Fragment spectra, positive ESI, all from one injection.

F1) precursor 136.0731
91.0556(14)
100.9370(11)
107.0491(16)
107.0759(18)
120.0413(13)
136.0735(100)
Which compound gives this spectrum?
Tentative composition C6H11NNaO+. This scan alone may not settle the call. Retention 1.3 min.

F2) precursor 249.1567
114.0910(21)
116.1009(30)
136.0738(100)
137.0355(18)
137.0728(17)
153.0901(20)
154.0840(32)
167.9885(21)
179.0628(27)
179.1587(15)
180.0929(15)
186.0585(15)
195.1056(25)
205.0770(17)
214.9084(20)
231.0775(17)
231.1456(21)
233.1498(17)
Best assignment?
The ion is C12H22N2NaO2+. This scan alone may not settle the call. Retention 1.4 min.
Peak assignments: m/z 114.0910 C6H12NO+; m/z 136.0738 C6H11NNaO+; m/z 137.0728 C7H9N2O+; m/z 154.0840 C6H13NNaO2+; m/z 231.1456 C12H20N2NaO+

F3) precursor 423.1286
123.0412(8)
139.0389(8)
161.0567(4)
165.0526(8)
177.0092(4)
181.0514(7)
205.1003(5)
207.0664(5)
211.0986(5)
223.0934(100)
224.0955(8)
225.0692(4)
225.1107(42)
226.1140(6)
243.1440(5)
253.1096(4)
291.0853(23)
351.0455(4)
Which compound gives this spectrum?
Tentative composition C20H23O10+. Much of the strong signal is not assigned to this ion. Retention 1.9 min.

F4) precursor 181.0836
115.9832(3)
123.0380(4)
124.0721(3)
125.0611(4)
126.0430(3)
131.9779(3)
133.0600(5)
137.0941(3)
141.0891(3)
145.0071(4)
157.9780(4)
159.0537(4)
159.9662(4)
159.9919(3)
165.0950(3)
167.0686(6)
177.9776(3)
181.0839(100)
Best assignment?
Tentative composition C8H14NaO3+. This ion alone may not settle the call. Retention 1.7 min.

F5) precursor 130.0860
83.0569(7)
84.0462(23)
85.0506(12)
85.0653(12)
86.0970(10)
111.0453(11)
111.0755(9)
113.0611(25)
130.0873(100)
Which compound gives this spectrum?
Ion C6H12NO2+, likely [M+H]+ of C6H11NO2; structure open. Retention 0.9 min.
Peak assignments: m/z 84.0462 C4H6NO+; m/z 85.0653 C5H9O+; m/z 86.0970 C5H12N+; m/z 113.0611 C6H9O2+; m/z 130.0873 precursor
Possible structures for C6H11NO2 [M+H]+ (probability): 3-methyl-4-oxopentanamide, CC(=O)C(C)CC(N)=O (8%); 3,3a,5,6-tetrahydro-2H-furo[3,2-b]furan-6a-amine, NC12CCOC1CCO2 (4%); 5-amino-5-methyloxan-2-one, CC1(N)CCC(=O)OC1 (3%); none of these (85%)

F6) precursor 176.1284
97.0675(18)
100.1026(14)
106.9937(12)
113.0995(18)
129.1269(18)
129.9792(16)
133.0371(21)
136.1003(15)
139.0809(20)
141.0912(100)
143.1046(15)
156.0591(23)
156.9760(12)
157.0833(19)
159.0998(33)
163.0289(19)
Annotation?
The ion is C8H18NO3+. Much of the strong signal is not assigned to this ion. Retention 1.7 min.

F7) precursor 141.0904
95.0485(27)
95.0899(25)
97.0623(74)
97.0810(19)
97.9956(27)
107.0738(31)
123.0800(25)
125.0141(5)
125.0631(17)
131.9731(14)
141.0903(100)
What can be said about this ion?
Tentative composition C8H13O2+. Much of the strong signal is not assigned to this ion. Retention 0.9 min.

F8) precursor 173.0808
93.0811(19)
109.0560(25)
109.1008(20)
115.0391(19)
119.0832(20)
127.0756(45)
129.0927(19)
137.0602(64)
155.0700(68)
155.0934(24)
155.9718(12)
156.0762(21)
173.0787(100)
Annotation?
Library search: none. Formula candidates: C8H13O4+ 0.92. The first would be C8H12O4 as [M+H]+. If C8H13O4+: fragments: 155.0700 C8H11O3+, 137.0602 C8H9O2+, 129.0927 C7H13O2+, 127.0756 C7H11O2+, 115.0391 C5H7O3+. Neutral losses: H2O to 155.0700, 2 H2O to 137.0602, CH2O2 to 127.0756. Retention 1.8 min.

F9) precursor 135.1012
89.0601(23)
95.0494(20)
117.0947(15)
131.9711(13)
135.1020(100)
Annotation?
Ion C6H15O3+, likely [M+H]+ of C6H14O3; structure open. Retention 1.2 min.

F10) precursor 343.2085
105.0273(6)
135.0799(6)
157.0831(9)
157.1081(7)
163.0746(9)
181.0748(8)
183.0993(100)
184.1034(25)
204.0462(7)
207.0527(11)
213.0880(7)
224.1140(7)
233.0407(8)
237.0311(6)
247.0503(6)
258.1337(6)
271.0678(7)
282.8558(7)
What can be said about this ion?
The ion is C16H32NaO6+. This scan alone may not settle the call. Retention 1.3 min.
Peak assignments: m/z 157.0831 C6H14NaO3+; m/z 183.0993 C8H16NaO3+

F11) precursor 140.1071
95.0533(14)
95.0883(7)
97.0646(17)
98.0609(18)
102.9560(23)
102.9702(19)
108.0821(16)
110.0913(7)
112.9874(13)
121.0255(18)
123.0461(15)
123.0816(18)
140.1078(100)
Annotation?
Tentative composition C8H14NO+. Retention 1.8 min.

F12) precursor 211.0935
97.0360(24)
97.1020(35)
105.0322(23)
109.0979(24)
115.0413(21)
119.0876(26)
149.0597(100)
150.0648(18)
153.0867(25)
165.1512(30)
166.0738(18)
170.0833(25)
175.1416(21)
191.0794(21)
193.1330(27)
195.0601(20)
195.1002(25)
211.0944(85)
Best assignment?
Tentative composition C9H16NaO4+. Retention 1.0 min.

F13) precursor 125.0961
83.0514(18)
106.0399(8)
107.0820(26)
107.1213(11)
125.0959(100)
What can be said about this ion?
Ion C8H13O+, likely [M+H]+ of C8H12O; structure open. Retention 1.4 min.

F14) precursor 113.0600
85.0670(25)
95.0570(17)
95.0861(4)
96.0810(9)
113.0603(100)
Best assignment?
The ion is C6H9O2+. This scan alone may not settle the call. Retention 1.2 min.

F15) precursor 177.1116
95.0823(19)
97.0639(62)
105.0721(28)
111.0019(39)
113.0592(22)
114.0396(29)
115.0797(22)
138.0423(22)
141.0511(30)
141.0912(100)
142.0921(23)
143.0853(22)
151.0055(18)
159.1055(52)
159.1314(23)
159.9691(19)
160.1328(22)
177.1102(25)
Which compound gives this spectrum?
Tentative composition C8H17O4+. Much of the strong signal is not assigned to this ion. Retention 0.9 min.

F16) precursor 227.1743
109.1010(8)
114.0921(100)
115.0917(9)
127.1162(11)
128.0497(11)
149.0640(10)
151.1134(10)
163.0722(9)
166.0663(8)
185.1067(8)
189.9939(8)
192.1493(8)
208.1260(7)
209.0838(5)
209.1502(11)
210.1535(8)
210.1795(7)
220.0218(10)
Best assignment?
The ion is C12H23N2O2+. This scan alone may not settle the call. Retention 1.4 min.
Peak assignments: m/z 109.1010 C8H13+; m/z 114.0921 C6H12NO+; m/z 151.1134 C10H15O+

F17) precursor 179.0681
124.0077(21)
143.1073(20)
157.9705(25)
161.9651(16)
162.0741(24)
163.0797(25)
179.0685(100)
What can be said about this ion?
Tentative composition C8H12NaO3+. This ion alone may not settle the call. Retention 1.6 min.

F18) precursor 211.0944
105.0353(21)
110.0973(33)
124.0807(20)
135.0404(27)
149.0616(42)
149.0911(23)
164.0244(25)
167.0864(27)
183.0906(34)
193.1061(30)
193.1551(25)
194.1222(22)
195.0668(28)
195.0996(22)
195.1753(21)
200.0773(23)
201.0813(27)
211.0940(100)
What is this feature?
Tentative composition C11H15O4+. This scan alone may not settle the call. Much of the strong signal is not assigned to this ion. Retention 1.8 min.

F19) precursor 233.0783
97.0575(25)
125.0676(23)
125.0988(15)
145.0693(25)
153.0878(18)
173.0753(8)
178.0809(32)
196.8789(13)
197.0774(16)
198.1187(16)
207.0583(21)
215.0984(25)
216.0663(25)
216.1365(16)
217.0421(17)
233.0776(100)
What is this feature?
Tentative composition C11H14NaO4+. This ion alone may not settle the call. Much of the strong signal is not assigned to this ion. Retention 1.6 min.

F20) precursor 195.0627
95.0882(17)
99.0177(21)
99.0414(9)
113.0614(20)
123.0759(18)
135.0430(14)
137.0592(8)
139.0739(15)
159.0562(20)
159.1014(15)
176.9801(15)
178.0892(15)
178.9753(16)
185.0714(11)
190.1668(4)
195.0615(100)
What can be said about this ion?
Tentative composition C8H12NaO4+. This scan alone may not settle the call. Retention 1.7 min.

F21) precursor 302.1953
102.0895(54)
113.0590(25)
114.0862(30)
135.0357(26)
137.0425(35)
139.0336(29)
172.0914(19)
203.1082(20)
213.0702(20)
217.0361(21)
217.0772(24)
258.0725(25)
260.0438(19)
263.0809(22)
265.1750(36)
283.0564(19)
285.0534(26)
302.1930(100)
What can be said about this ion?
Tentative composition C15H28NO5+. This scan alone may not settle the call. Much of the strong signal is not assigned to this ion. Retention 1.4 min.

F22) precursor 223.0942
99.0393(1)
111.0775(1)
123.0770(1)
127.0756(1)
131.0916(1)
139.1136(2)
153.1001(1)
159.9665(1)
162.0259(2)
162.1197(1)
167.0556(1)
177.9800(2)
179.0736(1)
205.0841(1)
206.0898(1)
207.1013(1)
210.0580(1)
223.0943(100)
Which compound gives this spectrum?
The ion is C10H16NaO4+. This scan alone may not settle the call. Retention 1.9 min.

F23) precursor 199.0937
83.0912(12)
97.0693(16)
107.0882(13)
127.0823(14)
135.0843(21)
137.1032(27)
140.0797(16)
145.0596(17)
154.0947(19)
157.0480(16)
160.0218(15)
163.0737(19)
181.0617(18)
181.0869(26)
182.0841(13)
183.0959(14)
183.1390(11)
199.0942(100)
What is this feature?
The ion is C8H16NaO4+. This ion alone may not settle the call. Retention 0.9 min.

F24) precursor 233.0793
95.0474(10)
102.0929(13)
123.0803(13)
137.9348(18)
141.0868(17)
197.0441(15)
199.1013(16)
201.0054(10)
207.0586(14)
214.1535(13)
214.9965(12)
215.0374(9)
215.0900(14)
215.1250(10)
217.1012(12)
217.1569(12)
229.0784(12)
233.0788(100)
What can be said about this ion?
Tentative composition C11H14NaO4+. This ion alone may not settle the call. Much of the strong signal is not assigned to this ion. Retention 1.1 min.

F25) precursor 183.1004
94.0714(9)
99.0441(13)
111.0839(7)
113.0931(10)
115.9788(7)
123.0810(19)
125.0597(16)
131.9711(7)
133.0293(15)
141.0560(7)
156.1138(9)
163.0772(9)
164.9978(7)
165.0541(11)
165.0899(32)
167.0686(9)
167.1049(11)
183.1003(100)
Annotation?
Tentative composition C10H15O3+. Retention 1.9 min.

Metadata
MS platform: maXis
Study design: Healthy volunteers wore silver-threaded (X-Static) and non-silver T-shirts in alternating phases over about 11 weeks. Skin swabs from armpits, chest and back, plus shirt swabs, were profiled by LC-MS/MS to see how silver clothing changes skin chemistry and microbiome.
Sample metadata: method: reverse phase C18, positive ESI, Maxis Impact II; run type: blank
Title: Lululemon clothes study
